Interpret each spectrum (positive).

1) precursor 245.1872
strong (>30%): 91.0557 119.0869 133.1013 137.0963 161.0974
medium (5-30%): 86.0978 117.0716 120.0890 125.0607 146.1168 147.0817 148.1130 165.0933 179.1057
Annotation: Low-mass fragments fit 86.0978 C5H12N+. Often a marker: 86.0978 (leucine or isoleucine immonium); isomers are possible. Tentative formulas, best first: C12H25N2O3+ (75% of fragment height). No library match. It comes off at 3.7 min.

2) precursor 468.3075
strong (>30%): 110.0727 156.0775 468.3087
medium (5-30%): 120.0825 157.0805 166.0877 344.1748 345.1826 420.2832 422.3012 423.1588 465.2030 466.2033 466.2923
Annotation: Tentative composition C24H42N3O6+. This scan alone may not settle the call. (p = 0.79). It comes off at 4.4 min.
Fragment ions: 468.3087 = C24H42N3O6+ precursor; 422.3012 = C23H40N3O4+ loss of CH2O2; 166.0877 = C9H12NO2+; 156.0775 = C6H10N3O2+; 120.0825 = C8H10N+; 110.0727 = C5H8N3+

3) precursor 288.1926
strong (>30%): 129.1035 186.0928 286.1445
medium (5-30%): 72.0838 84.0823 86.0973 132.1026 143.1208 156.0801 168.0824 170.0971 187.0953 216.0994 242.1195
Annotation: C13H26N3O4+; most likely C13H25N3O4 as [M+H]+. No structure assigned. (p = 0.92). It comes off at 3.4 min.
Fragment ions: 216.0994 = C8H14N3O4+ loss of C5H12; 170.0971 = C12H12N+ loss of CH14N2O4; 143.1208 = C7H15N2O+ loss of C6H11NO3; 132.1026 = C6H14NO2+ loss of C7H12N2O2; 129.1035 = C6H13N2O+ loss of C7H13NO3; 86.0973 = C5H12N+; 84.0823 = C5H10N+

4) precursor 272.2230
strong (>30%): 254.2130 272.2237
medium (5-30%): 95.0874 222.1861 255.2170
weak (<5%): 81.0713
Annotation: Tentatively COC(=O)CCCCCCCC1CCC(O)C(C)N1 (C15H29NO3, [M+H]+). (p = 0.51). It comes off at 4.1 min.
Fragment ions: 272.2237 = C15H30NO3+ precursor; 254.2130 = C15H28NO2+ loss of H2O; 222.1861 = C14H24NO+ loss of CH6O2; 95.0874 = C7H11+ loss of C8H19NO3; 81.0713 = C6H9+ loss of C9H21NO3
Structure candidates for C15H29NO3 [M+H]+, most likely first: COC(=O)CCCCCCCC1CCC(O)C(C)N1 (51%); none of these (49%)

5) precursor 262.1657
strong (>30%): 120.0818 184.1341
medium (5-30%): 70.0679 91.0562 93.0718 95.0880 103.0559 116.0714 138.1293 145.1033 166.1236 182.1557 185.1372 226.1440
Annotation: C12H24NO5+; most likely C12H23NO5 as [M+H]+. No structure assigned. (p = 0.90). It comes off at 3.4 min.
Fragment ions: 226.1440 = C12H20NO3+ loss of 2 H2O; 184.1341 = C10H18NO2+ loss of C2H6O3; 182.1557 = C11H20NO+ loss of CH4O4; 166.1236 = C10H16NO+ loss of C2H8O4; 145.1033 = C11H13+ loss of CH11NO5; 138.1293 = C9H16N+ loss of C3H8O5; 120.0818 = C8H10N+ loss of C4H14O5; 116.0714 = C5H10NO2+ loss of C7H14O3; 103.0559 = C8H7+ loss of C4H17NO5; 95.0880 = C7H11+ loss of C5H13NO5; 93.0718 = C7H9+ loss of C5H15NO5; 91.0562 = C7H7+ loss of C5H17NO5

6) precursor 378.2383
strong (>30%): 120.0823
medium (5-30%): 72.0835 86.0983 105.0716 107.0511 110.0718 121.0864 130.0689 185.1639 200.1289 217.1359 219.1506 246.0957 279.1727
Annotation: C20H32N3O4+; most likely C20H31N3O4 as [M+H]+. No structure assigned. (p = 0.91). It comes off at 4.0 min.
Fragment ions: 279.1727 = C15H23N2O3+ loss of C5H9NO; 219.1506 = C13H19N2O+ loss of C7H13NO3; 217.1359 = C13H17N2O+ loss of C7H15NO3; 200.1289 = C10H18NO3+ loss of C10H14N2O; 120.0823 = C8H10N+; 110.0718 = C5H8N3+; 107.0511 = C7H7O+; 105.0716 = C8H9+; 86.0983 = C5H12N+
Structure candidates for C20H31N3O4 [M+H]+, most likely first: Phe-Val-Ile, CCC(C)C(NC(=O)C(NC(=O)C(N)Cc1ccccc1)C(C)C)C(=O)O (5%); Phe-Leu-Val, CC(C)CC(NC(=O)C(N)Cc1ccccc1)C(=O)NC(C(=O)O)C(C)C (5%); Phe-Ile-Val, CCC(C)C(NC(=O)C(N)Cc1ccccc1)C(=O)NC(C(=O)O)C(C)C (4%); none of these (86%)

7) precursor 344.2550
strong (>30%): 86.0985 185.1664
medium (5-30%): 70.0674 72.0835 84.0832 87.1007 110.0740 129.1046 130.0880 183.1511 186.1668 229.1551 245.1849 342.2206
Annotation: C17H34N3O4+; most likely C17H33N3O4 as [M+H]+. No structure assigned. (p = 0.83). It comes off at 3.7 min.
Fragment ions: 229.1551 = C11H21N2O3+ loss of C6H13NO; 185.1664 = C10H21N2O+ loss of C7H13NO3; 183.1511 = C10H19N2O+ loss of C7H15NO3; 130.0880 = C6H12NO2+; 129.1046 = C6H13N2O+; 86.0985 = C5H12N+; 84.0832 = C5H10N+; 70.0674 = C4H8N+

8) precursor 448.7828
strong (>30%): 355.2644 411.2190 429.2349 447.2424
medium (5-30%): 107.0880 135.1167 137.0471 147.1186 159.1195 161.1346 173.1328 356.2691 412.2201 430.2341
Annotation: Low-mass fragments fit 147.1186 C11H15+, 107.0880 C8H11+. No formula scored well. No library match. It comes off at 5.3 min.

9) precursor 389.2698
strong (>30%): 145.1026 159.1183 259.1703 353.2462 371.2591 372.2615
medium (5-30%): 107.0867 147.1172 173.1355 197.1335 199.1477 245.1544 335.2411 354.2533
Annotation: [M+H-2H2O]+ of C24H40O6; probably CC(CCC(=O)O)C1CCC2C3C(O)C(O)C4CC(O)CCC4(C)C3CC(O)C12C or a near isomer. Class: Steroids and steroid derivatives. (p = 0.80). It comes off at 4.9 min.
Fragment ions: 371.2591 = C24H35O3+ loss of H2O; 335.2411 = C24H31O+ loss of 3 H2O; 259.1703 = C17H23O2+ loss of C7H14O2; 245.1544 = C16H21O2+ loss of C8H16O2; 199.1477 = C15H19+ loss of C9H18O4; 197.1335 = C15H17+ loss of C9H20O4; 173.1355 = C13H17+; 159.1183 = C12H15+; 147.1172 = C11H15+; 145.1026 = C11H13+; 107.0867 = C8H11+
Structure candidates, most likely first: 3beta,7alpha,12alpha-Trihydroxychol-5-en-24-oic Acid, CC(CCC(=O)O)C1CCC2C3C(O)C=C4CC(O)CCC4(C)C3CC(O)C12C as [M+H-H2O]+ (11%); CC(CCC(=O)O)C1CCC2C3C(O)C(O)C4CC(O)CCC4(C)C3CC(O)C12C as [M+H-2H2O]+ (5%); CC(CCC(=O)O)C1CCC2C3C(=O)C(O)C4CC(O)CCC4(C)C3CCC12C as [M+H-H2O]+ (4%); none of these (80%)

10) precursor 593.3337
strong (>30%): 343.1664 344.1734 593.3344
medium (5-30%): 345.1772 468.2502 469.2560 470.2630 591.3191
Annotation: C33H45N4O6+; most likely C33H44N4O6 as [M+H]+. No structure assigned. Class: Tetrapyrroles and derivatives. (p = 0.88). It comes off at 4.6 min.
Fragment ions: 593.3344 = C33H45N4O6+ precursor; 469.2560 = C30H33N2O3+ loss of C3H12N2O3; 468.2502 = C26H34N3O5+ loss of C7H11NO
Structure candidates for C33H44N4O6 [M+H]+, most likely first: CCC1=C(C)C(=O)NC1CC1=NC(=Cc2[nH]c(CC3NC(=O)C(CC)C3C)c(C)c2CCC(=O)O)C(CCC(=O)O)=C1C (in silico) (12%); CCC=C(C)C(Cc1[nH]c(C=C2N=C(CC3NC(=O)C(C)=C3CC)C(C)=C2CCC(=O)O)c(CCC(=O)O)c1C)NC=O (4%); none of these (84%)

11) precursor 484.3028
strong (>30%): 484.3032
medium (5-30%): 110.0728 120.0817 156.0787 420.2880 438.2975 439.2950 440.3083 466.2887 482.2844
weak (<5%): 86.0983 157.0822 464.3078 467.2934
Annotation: Mass differences fit CH2O2 to 438.2975, CH2O2 + H2O to 420.2880. Low-mass fragments fit 86.0983 C5H12N+. Tentative formulas, best first: C28H42N3O2S+ (83% of fragment height). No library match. It comes off at 4.3 min.

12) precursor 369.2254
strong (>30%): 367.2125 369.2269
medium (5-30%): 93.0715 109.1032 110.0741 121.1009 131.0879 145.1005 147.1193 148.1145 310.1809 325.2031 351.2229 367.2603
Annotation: Low-mass fragments fit 109.1032 C8H13+, 93.0715 C7H9+. No formula scored well. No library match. It comes off at 4.4 min.

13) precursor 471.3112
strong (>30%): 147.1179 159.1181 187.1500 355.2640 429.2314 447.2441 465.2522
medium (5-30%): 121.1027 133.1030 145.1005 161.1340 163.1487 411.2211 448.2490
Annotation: Tentative composition C29H43O5+. (p = 0.69). It comes off at 5.3 min.
Fragment ions: 355.2640 = C24H35O2+ loss of C5H8O3; 187.1500 = C14H19+; 163.1487 = C12H19+; 161.1340 = C12H17+; 159.1181 = C12H15+; 147.1179 = C11H15+; 133.1030 = C10H13+; 121.1027 = C9H13+

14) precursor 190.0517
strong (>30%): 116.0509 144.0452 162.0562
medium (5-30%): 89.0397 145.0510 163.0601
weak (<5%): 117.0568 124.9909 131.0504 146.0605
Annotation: [M+H]+ of C10H7NO3, probably Kynurenic acid, O=C(O)c1cc(=O)c2ccccc2[nH]1. Class: Quinolines and derivatives. (p = 0.76). It comes off at 4.0 min.
Fragment ions: 162.0562 = C9H8NO2+ loss of CO; 146.0605 = C9H8NO+ loss of CO2; 144.0452 = C9H6NO+ loss of CH2O2; 131.0504 = C9H7O+ loss of CHNO2; 116.0509 = C8H6N+ loss of C2H2O3; 89.0397 = C7H5+ loss of C3H3NO3
Structure candidates for C10H7NO3 [M+H]+, most likely first: Kynurenic acid, O=C(O)c1cc(=O)c2ccccc2[nH]1 (76%); 8-hydroxy-2-quinolinecarboxylic acid, O=C(O)c1ccc2cccc(O)c2n1 (5%); none of these (19%)

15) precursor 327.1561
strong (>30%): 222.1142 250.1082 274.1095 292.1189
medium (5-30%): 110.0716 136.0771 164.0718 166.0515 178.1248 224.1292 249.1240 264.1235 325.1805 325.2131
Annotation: C15H23N2O6+; most likely C15H22N2O6 as [M+H]+. No structure assigned. (p = 0.72). It comes off at 3.8 min.
Fragment ions: 292.1189 = C15H18NO5+ loss of H2O + NH3; 274.1095 = C15H16NO4+ loss of 2 H2O + NH3; 264.1235 = C14H18NO4+ loss of CH5NO2; 250.1082 = C13H16NO4+ loss of C2H7NO2; 249.1240 = C13H17N2O3+ loss of C2H6O3; 224.1292 = C12H18NO3+ loss of C3H5NO3; 222.1142 = C12H16NO3+ loss of C3H7NO3; 178.1248 = C11H16NO+ loss of C4H7NO5; 166.0515 = C8H8NO3+ loss of C7H15NO3; 164.0718 = C9H10NO2+ loss of C6H13NO4; 136.0771 = C8H10NO+ loss of C7H13NO5

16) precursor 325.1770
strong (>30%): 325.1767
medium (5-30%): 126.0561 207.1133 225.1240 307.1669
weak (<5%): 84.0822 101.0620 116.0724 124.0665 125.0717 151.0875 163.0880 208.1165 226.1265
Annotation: Tentative composition C16H25N2O5+. This scan alone may not settle the call. (p = 0.66). It comes off at 3.4 min.
Fragment ions: 325.1767 = C16H25N2O5+ precursor; 307.1669 = C16H23N2O4+ loss of H2O; 225.1240 = C11H17N2O3+ loss of C5H8O2; 207.1133 = C11H15N2O2+ loss of C5H10O3; 163.0880 = C9H11N2O+ loss of C7H14O4; 151.0875 = C8H11N2O+ loss of C8H14O4; 126.0561 = C6H8NO2+ loss of C10H17NO3; 125.0717 = C6H9N2O+; 116.0724 = C5H10NO2+; 101.0620 = C5H9O2+; 84.0822 = C5H10N+

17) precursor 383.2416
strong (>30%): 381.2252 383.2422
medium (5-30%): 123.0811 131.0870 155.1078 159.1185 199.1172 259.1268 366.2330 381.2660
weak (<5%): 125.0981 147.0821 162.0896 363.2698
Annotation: Low-mass fragments fit 159.1185 C12H15+, 131.0870 C10H11+. No formula scored well. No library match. It comes off at 4.8 min.

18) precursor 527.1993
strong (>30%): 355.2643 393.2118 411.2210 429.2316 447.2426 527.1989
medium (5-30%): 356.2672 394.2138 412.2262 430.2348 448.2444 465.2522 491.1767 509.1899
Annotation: Mass differences fit H2O to 509.1899, 2 H2O to 491.1767. Tentative formulas, best first: C25H37O8P2+ (89% of fragment height). If right, neutral C25H36O8P2, [M+H]+. Assuming C25H37O8P2+: assigned ions: 509.1899 C25H35O7P2+, 491.1767 C25H33O6P2+, 355.2643 C24H35O2+. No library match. It comes off at 5.0 min.

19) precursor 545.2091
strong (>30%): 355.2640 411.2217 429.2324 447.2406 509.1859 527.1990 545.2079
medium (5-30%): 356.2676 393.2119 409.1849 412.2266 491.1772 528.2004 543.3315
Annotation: Mass differences fit H2O to 527.1990, 3 H2O to 491.1772. No formula scored well. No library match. It comes off at 5.0 min.

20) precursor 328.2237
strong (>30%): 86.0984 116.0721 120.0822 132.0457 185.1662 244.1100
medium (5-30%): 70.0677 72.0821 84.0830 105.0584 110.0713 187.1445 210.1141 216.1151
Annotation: Tentatively Leu-Val-Pro, CC(C)CC(N)C(=O)NC(C(=O)N1CCCC1C(=O)O)C(C)C or a related isomer (C16H29N3O4, [M+H]+). (p = 0.50). It comes off at 3.3 min.
Fragment ions: 210.1141 = C11H16NO3+ loss of C5H14N2O; 187.1445 = C9H19N2O2+ loss of C7H11NO2; 185.1662 = C10H21N2O+ loss of C6H9NO3; 132.0457 = C8H6NO+ loss of C8H24N2O3; 120.0822 = C8H10N+; 116.0721 = C5H10NO2+; 110.0713 = C5H8N3+; 86.0984 = C5H12N+; 84.0830 = C5H10N+; 72.0821 = C4H10N+

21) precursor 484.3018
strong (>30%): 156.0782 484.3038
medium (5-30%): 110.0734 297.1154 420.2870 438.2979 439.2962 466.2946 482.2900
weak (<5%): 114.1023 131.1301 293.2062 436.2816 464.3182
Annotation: Tentative composition C24H42N3O7+. (p = 0.66). It comes off at 4.3 min.
Fragment ions: 484.3038 = C24H42N3O7+ precursor; 466.2946 = C24H40N3O6+ loss of H2O; 438.2979 = C23H40N3O5+ loss of CH2O2; 436.2816 = C23H38N3O5+ loss of CH4O2; 420.2870 = C23H38N3O4+ loss of CH2O2 + H2O; 156.0782 = C6H10N3O2+; 114.1023 = C5H12N3+

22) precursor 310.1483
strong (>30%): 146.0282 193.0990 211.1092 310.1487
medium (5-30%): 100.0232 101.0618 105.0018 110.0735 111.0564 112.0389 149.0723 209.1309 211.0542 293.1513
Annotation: Tentative composition C16H24NO3S+. This scan alone may not settle the call. (p = 0.72). It comes off at 3.4 min.
Fragment ions: 310.1487 = C16H24NO3S+ precursor; 146.0282 = C5H8NO2S+ loss of C11H16O; 112.0389 = C5H6NO2+ loss of C11H18OS; 105.0018 = C3H5O2S+; 101.0618 = C5H9O2+; 100.0232 = C4H6NS+
Structure candidates for C16H23NO3S [M+H]+, most likely first: CCC(C)(C)c1ccc(OCC2NC(C(=O)O)CS2)cc1 (21%); Cc1ccc(C(C)(C)C)c(OCC2NC(C(=O)O)CS2)c1 (4%); none of these (75%)

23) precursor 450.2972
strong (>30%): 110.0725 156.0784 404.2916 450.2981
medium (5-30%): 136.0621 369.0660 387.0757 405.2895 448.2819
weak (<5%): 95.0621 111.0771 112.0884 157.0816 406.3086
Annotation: C24H40N3O5+; most likely C24H39N3O5 as [M+H]+. No structure assigned. Class: Carboxylic acids and derivatives. (p = 0.79). It comes off at 4.6 min.
Fragment ions: 450.2981 = C24H40N3O5+ precursor; 406.3086 = C23H40N3O3+ loss of CO2; 404.2916 = C23H38N3O3+ loss of CH2O2; 156.0784 = C6H10N3O2+; 136.0621 = C4H10NO4+; 112.0884 = C5H10N3+; 110.0725 = C5H8N3+; 95.0621 = C5H7N2+

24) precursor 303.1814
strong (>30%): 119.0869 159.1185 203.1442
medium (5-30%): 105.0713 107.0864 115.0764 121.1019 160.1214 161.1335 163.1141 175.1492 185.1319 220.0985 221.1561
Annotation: C15H27O6+; most likely C15H26O6 as [M+H]+. No structure assigned. (p = 0.70). It comes off at 3.9 min.
Fragment ions: 221.1561 = C14H21O2+ loss of CH6O4; 203.1442 = C14H19O+ loss of CH8O5; 175.1492 = C13H19+ loss of C2H8O6; 163.1141 = C11H15O+ loss of C4H12O5; 161.1335 = C12H17+ loss of C3H10O6; 159.1185 = C12H15+ loss of C3H12O6; 121.1019 = C9H13+ loss of C6H14O6; 119.0869 = C9H11+ loss of C6H16O6; 115.0764 = C6H11O2+ loss of C9H16O4; 107.0864 = C8H11+ loss of C7H16O6; 105.0713 = C8H9+ loss of C7H18O6

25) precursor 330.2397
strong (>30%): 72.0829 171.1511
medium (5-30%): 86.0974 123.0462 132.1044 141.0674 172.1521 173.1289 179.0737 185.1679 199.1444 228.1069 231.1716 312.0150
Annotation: C16H32N3O4+; most likely C16H31N3O4 as [M+H]+. No structure assigned. This scan alone may not settle the call. (p = 0.89). It comes off at 3.6 min.
Fragment ions: 231.1716 = C11H23N2O3+ loss of C5H9NO; 199.1444 = C10H19N2O2+ loss of C6H13NO2; 185.1679 = C10H21N2O+ loss of C6H11NO3; 173.1289 = C8H17N2O2+ loss of C8H15NO2; 171.1511 = C9H19N2O+ loss of C7H13NO3; 141.0674 = C6H9N2O2+ loss of C10H23NO2; 132.1044 = C6H14NO2+ loss of C10H18N2O2; 123.0462 = C7H7O2+; 86.0974 = C5H12N+; 72.0829 = C4H10N+

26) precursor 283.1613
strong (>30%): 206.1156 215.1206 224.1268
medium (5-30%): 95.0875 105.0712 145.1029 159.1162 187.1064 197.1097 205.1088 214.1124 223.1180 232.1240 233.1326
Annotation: Low-mass fragments fit 145.1029 C11H13+, 105.0712 C8H9+, 95.0875 C7H11+. No formula scored well. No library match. It comes off at 5.3 min.

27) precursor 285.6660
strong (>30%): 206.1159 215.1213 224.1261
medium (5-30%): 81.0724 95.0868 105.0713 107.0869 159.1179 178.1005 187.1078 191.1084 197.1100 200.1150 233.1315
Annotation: No formula scored well. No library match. It comes off at 5.3 min.

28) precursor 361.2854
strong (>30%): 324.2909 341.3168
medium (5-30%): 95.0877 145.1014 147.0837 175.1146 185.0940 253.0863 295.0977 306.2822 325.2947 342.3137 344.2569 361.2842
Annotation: Low-mass fragments fit 95.0877 C7H11+. No formula scored well. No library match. It comes off at 5.3 min.

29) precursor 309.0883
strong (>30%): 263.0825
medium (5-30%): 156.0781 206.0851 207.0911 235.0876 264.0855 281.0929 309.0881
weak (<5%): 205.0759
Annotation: [M+H]+ of C17H12N2O4, probably Flazin, O=C(O)c1cc2c([nH]c3ccccc32)c(-c2ccc(CO)o2)n1. Class: Harmala alkaloids. (p = 0.81). It comes off at 4.6 min.
Fragment ions: 309.0881 = C17H13N2O4+ precursor; 281.0929 = C16H13N2O3+ loss of CO; 263.0825 = C16H11N2O2+ loss of CH2O2; 235.0876 = C15H11N2O+ loss of C2H2O3
Structure candidates for C17H12N2O4 [M+H]+, most likely first: Flazin, O=C(O)c1cc2c([nH]c3ccccc32)c(-c2ccc(CO)o2)n1 (81%); none of these (19%)

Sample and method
Source: Mus musculus
Mass spectrometer: maXis
Preparation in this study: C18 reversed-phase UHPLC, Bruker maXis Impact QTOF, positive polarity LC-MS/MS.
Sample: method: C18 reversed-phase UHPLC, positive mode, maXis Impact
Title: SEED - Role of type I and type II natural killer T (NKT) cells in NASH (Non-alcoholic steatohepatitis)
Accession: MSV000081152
